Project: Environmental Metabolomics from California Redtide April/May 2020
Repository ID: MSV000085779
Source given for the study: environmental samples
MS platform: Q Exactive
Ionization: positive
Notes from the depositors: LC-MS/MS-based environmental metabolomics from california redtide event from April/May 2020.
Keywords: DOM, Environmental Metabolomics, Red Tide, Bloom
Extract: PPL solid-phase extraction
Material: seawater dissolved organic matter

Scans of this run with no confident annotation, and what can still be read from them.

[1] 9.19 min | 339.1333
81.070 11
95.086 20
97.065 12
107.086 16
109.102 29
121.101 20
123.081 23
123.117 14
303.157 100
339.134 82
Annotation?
C16H25ClNaO4+; most likely C16H25ClO4 as [M+Na]+. No structure assigned. This scan alone may not settle the call.
Peaks: 81.070 C6H9+; 95.086 C7H11+; 97.065 C6H9O+; 107.086 C8H11+; 109.102 C8H13+; 123.117 C9H15+; 303.157 C16H24NaO4+ (HCl lost); 339.134 C16H25ClNaO4+ precursor

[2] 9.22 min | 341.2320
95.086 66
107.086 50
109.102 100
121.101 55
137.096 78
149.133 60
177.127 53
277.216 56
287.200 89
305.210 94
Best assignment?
C19H33O5+; most likely C19H32O5 as [M+H]+. No structure assigned.
Peaks: 95.086 C7H11+; 107.086 C8H11+; 109.102 C8H13+; 149.133 C11H17+ (C8H16O5 lost); 177.127 C12H17O+ (C7H16O4 lost); 277.216 C18H29O2+ (CH2O2 + H2O lost); 287.200 C19H27O2+ (3 H2O lost)

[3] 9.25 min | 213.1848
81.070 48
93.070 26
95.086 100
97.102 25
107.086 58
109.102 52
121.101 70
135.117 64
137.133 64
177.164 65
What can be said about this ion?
C13H25O2+; most likely C13H24O2 as [M+H]+. No structure assigned.
Peaks: 81.070 C6H9+ (C7H16O2 lost); 93.070 C7H9+ (C6H16O2 lost); 95.086 C7H11+ (C6H14O2 lost); 97.102 C7H13+ (C6H12O2 lost); 107.086 C8H11+ (C5H14O2 lost); 109.102 C8H13+ (C5H12O2 lost); 137.133 C10H17+ (C3H8O2 lost); 177.164 C13H21+ (2 H2O lost)

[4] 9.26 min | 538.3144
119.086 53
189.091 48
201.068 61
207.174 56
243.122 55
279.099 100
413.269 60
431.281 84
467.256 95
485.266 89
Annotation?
Small ions: 119.086 C9H11+. Ranked ion formulas (unconfirmed): C25H49NO9P+ (score 0.43, explains 95%). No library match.

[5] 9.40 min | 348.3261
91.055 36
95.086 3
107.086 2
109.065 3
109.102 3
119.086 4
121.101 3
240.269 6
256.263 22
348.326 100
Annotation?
C23H42NO+; most likely C23H42NO as [M]+. No structure assigned.
Possible structures for C23H42NO [M]+ (probability): CCCCCCCCCCCCC(O)C[N+](C)(C)Cc1ccccc1 (in silico), p=0.11; not listed, p=0.89
Peaks: 91.055 C7H7+; 95.086 C7H11+; 107.086 C8H11+; 109.065 C7H9O+; 109.102 C8H13+; 119.086 C9H11+; 240.269 C16H34N+ (C7H8O lost); 256.263 C16H34NO+ (C7H8 lost); 348.326 C23H42NO+ precursor

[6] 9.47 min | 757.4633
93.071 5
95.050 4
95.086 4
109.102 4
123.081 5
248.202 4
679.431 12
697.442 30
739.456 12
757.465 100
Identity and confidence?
C42H65N2O10+; most likely C42H64N2O10 as [M+H]+. No structure assigned.
Peaks: 93.071 C7H9+; 95.050 C6H7O+; 95.086 C7H11+; 109.102 C8H13+; 248.202 C16H26NO+; 679.431 C40H59N2O7+ (C2H6O3 lost); 697.442 C40H61N2O8+ (C2H4O2 lost); 757.465 C42H65N2O10+ precursor

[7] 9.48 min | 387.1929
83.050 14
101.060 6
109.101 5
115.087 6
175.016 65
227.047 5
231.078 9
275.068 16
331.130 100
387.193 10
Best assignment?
Ion formula probably C21H27N2O5+.

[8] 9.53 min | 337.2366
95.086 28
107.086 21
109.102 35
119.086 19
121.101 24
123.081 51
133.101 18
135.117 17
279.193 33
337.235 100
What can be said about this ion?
Small ions: 119.086 C9H11+, 109.102 C8H13+, 107.086 C8H11+, 95.086 C7H11+. No formula scored well. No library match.

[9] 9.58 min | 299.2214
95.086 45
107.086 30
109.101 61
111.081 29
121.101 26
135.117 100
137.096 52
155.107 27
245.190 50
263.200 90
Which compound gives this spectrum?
Composition C17H31O4+; not identified further.
Peaks: 95.086 C7H11+; 107.086 C8H11+ (C9H20O4 lost); 109.101 C8H13+ (C9H18O4 lost); 111.081 C7H11O+ (C10H20O3 lost); 155.107 C9H15O2+ (C8H16O2 lost); 245.190 C17H25O+ (3 H2O lost); 263.200 C17H27O2+ (2 H2O lost)

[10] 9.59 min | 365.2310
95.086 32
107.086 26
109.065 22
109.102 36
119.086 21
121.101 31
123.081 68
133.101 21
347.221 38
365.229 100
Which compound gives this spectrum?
Mass differences fit H2O to 347.221. Small ions: 119.086 C9H11+, 109.102 C8H13+, 109.065 C7H9O+, 107.086 C8H11+, 95.086 C7H11+. No formula scored well. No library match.

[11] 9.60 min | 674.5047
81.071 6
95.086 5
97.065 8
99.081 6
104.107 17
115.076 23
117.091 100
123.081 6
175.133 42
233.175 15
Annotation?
[M+NH4]+ of C33H68O12; probably PPG (11), CC(O)COC(C)COC(C)COC(C)COC(C)COC(C)COC(C)COC(C)COC(C)COC(C)COC(C)CO or a near isomer. Class: Organooxygen compounds.
Possible structures for C33H68O12 [M+NH4]+ (probability): PPG (11), CC(O)COC(C)COC(C)COC(C)COC(C)COC(C)COC(C)COC(C)COC(C)COC(C)COC(C)CO, p=0.41; not listed, p=0.59
Peaks: 81.071 C6H9+; 95.086 C7H11+; 97.065 C6H9O+; 99.081 C6H11O+; 115.076 C6H11O2+; 117.091 C6H13O2+; 175.133 C9H19O3+; 233.175 C12H25O4+

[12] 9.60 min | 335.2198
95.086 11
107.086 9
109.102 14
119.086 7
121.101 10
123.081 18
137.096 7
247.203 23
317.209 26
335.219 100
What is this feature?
C18H32NaO4+; most likely C18H32O4 as [M+Na]+. No structure assigned.
Peaks: 95.086 C7H11+; 107.086 C8H11+; 109.102 C8H13+; 119.086 C9H11+; 247.203 C15H28NaO+ (C3H4O3 lost); 317.209 C18H30NaO3+ (H2O lost); 335.219 C18H32NaO4+ precursor

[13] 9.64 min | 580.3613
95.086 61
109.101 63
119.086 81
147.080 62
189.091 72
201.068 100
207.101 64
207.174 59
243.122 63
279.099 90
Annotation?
Ranked ion formulas (unconfirmed): C28H55NO9P+ (score 0.54, explains 95%). Top candidate: [M+H]+ of C28H54NO9P. Assuming C28H55NO9P+: assigned ions: 279.099 C11H20O6P+, 207.174 C14H23O+, 207.101 C12H15O3+, 201.068 C9H14O3P+, 189.091 C12H13O2+, 147.080 C10H11O+, 119.086 C9H11+, 109.101 C8H13+, 95.086 C7H11+. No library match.

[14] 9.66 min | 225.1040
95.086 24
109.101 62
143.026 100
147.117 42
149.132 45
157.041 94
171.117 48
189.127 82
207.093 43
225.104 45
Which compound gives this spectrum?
C13H18ClO+; most likely C13H17ClO as [M+H]+. No structure assigned.
Peaks: 95.086 C7H11+ (C6H7ClO lost); 109.101 C8H13+ (C5H5ClO lost); 143.026 C7H8ClO+ (C6H10 lost); 149.132 C11H17+ (C2HClO lost); 157.041 C8H10ClO+ (C5H8 lost); 171.117 C13H15+ (H3ClO lost); 189.127 C13H17O+ (HCl lost); 207.093 C13H16Cl+ (H2O lost); 225.104 C13H18ClO+ precursor

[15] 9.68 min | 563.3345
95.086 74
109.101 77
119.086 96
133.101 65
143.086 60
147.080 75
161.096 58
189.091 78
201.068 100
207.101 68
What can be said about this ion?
Small ions: 143.086 C11H11+, 119.086 C9H11+, 109.101 C8H13+, 95.086 C7H11+. Ranked ion formulas (unconfirmed): C28H52O9P+ (score 0.32, explains 91%). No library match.
